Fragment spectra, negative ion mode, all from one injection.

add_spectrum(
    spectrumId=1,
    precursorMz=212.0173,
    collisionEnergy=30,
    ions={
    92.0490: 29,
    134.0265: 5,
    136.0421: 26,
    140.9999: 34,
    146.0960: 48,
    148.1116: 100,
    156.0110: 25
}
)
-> Unassigned. The spectrum may be mixed. Retention time: 392 s.

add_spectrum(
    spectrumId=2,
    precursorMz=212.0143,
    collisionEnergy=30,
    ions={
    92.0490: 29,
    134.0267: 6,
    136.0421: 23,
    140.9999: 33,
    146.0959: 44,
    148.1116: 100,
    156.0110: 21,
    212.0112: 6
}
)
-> No confident match or formula. The spectrum may be mixed. Retention time: 392 s.

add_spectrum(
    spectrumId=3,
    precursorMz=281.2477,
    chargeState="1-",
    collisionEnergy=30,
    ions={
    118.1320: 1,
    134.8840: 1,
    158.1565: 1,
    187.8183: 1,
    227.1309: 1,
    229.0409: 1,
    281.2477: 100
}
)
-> Ion formula probably C18H33O2-. Retention time: 396 s.

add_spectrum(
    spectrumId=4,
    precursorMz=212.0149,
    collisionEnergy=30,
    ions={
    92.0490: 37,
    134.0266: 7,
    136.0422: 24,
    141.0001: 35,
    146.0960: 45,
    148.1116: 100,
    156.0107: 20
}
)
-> Not annotated. The spectrum may be mixed. Retention time: 396 s.

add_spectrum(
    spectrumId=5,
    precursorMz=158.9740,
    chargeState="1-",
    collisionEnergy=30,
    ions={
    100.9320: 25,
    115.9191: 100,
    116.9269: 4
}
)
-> Reads as inorganic or metal-containing ion. (p = 0.80). Retention time: 393 s.

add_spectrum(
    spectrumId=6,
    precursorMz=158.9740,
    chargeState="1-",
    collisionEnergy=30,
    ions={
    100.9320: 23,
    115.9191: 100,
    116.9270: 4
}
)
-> Reads as inorganic or metal-containing ion. (p = 0.80). Retention time: 391 s.

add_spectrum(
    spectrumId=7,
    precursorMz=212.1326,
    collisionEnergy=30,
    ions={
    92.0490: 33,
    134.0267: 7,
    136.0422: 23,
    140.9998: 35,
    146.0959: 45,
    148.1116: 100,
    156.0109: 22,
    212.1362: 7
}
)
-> No annotation. The spectrum may be mixed. Retention time: 395 s.

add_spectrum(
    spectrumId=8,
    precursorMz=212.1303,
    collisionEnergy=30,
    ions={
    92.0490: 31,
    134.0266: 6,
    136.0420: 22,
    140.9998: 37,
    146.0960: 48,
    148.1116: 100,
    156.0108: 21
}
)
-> No confident match or formula. The spectrum may be mixed. Retention time: 396 s.

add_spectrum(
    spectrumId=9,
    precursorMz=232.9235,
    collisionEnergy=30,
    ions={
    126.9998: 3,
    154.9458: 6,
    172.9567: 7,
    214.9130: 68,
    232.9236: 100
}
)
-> Reads as inorganic or metal-containing ion. (p = 0.80). Retention time: 392 s.

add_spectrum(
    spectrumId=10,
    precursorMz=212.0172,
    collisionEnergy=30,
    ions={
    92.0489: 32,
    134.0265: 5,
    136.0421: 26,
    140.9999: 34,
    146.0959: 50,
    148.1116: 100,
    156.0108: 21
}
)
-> Unknown. The spectrum may be mixed. Retention time: 395 s.

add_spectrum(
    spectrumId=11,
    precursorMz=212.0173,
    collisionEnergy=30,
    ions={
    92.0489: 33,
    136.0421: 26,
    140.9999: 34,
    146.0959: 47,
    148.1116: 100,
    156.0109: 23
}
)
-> No annotation. The spectrum may be mixed. Retention time: 391 s.

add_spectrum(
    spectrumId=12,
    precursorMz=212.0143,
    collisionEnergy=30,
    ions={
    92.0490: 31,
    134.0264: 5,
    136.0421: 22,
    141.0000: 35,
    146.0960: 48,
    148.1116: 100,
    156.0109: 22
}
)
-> Unassigned. The spectrum may be mixed. Retention time: 391 s.

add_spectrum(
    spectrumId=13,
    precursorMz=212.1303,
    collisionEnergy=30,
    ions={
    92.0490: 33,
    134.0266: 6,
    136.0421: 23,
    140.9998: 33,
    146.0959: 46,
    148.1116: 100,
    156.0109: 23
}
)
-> Unassigned. The spectrum may be mixed. Retention time: 390 s.

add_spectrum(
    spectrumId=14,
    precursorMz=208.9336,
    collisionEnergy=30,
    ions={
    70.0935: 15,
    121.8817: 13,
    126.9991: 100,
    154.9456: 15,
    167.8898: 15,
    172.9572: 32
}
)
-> Ion formula probably C7H4Cl3O-. This scan alone may not settle the call. Some main peaks are unassigned, so the spectrum may be mixed. Retention time: 394 s.

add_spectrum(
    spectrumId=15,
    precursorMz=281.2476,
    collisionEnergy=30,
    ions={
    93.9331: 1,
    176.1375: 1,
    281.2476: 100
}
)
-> Ion formula probably C18H33O2-. This scan alone may not settle the call. Retention time: 391 s.

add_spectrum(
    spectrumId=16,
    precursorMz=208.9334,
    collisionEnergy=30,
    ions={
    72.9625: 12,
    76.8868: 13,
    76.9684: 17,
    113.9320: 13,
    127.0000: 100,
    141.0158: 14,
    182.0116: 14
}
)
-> Ion formula probably C7H4Cl3O-. This scan alone may not settle the call. Some main peaks are unassigned, so the spectrum may be mixed. Retention time: 391 s.

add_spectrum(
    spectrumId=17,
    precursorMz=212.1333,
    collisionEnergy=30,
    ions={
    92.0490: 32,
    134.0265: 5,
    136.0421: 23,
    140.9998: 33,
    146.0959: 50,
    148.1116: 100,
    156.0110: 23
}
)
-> Not annotated. The spectrum may be mixed. Retention time: 393 s.

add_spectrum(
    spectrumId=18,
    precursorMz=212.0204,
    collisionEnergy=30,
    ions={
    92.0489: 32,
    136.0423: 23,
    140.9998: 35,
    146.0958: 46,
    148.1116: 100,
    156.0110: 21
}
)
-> No confident match or formula. The spectrum may be mixed. Retention time: 395 s.

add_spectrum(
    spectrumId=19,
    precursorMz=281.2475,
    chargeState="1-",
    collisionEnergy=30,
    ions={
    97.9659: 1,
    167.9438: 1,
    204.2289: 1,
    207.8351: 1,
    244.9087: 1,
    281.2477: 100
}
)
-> Composition C18H33O2-; not identified further. Retention time: 394 s.

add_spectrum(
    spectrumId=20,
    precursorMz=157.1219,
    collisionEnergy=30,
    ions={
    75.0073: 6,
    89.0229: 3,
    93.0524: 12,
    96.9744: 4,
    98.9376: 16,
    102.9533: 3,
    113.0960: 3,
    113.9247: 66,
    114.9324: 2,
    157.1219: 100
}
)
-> No confident match or formula. Retention time: 392 s.

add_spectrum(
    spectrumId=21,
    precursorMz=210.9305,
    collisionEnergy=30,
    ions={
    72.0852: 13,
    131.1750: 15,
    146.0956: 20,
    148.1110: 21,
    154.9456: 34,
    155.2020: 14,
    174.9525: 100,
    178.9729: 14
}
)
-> Reads as inorganic or metal-containing ion. (p = 0.80). Retention time: 389 s.

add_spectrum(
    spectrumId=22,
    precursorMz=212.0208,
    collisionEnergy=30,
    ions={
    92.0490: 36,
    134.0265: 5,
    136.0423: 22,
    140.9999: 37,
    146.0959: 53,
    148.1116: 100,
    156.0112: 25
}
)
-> Not annotated. The spectrum may be mixed. Retention time: 391 s.

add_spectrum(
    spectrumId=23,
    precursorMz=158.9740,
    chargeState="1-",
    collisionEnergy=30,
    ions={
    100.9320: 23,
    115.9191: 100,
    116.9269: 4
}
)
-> Reads as inorganic or metal-containing ion. (p = 0.80). Retention time: 395 s.

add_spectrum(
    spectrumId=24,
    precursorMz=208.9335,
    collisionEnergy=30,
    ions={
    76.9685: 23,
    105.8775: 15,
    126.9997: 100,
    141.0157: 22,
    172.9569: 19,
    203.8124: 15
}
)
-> Likely magnesium adduct ion: MgC3H2O7Cl-. (p = 0.50). Retention time: 389 s.

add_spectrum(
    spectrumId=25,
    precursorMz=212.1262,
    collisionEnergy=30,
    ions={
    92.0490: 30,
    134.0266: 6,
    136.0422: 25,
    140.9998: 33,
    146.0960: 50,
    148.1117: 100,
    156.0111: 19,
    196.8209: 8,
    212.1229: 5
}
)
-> Unassigned. The spectrum may be mixed. Retention time: 395 s.

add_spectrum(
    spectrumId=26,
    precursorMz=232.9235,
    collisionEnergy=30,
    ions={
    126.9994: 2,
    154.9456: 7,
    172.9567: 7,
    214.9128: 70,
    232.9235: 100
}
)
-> Reads as inorganic or metal-containing ion. (p = 0.80). Retention time: 395 s.

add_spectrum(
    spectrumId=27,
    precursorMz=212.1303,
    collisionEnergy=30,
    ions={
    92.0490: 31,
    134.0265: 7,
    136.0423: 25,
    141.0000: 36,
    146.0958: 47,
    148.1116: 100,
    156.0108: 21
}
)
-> Unknown. The spectrum may be mixed. Retention time: 393 s.

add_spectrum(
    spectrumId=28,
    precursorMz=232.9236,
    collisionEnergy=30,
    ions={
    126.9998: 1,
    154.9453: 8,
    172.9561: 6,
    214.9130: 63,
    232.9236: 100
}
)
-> Reads as inorganic or metal-containing ion. (p = 0.80). Retention time: 390 s.

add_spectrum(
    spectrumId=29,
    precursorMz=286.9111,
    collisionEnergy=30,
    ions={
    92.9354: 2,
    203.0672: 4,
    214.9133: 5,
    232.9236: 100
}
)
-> Reads as inorganic or metal-containing ion. This scan alone may not settle the call. (p = 0.78). Retention time: 391 s.

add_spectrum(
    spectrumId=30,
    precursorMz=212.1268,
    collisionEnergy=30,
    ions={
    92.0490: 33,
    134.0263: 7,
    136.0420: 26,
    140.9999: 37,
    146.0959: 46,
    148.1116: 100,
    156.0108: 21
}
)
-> Not annotated. The spectrum may be mixed. Retention time: 393 s.

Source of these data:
Source: Homo sapiens
Mass spectrometer: Thermo Q Exactive Plus Orbitrap
Material: jejunum lumen supernatant
Method: CSH, negative mode
Time: time point 11
This injection: factor: Time point 11
Project: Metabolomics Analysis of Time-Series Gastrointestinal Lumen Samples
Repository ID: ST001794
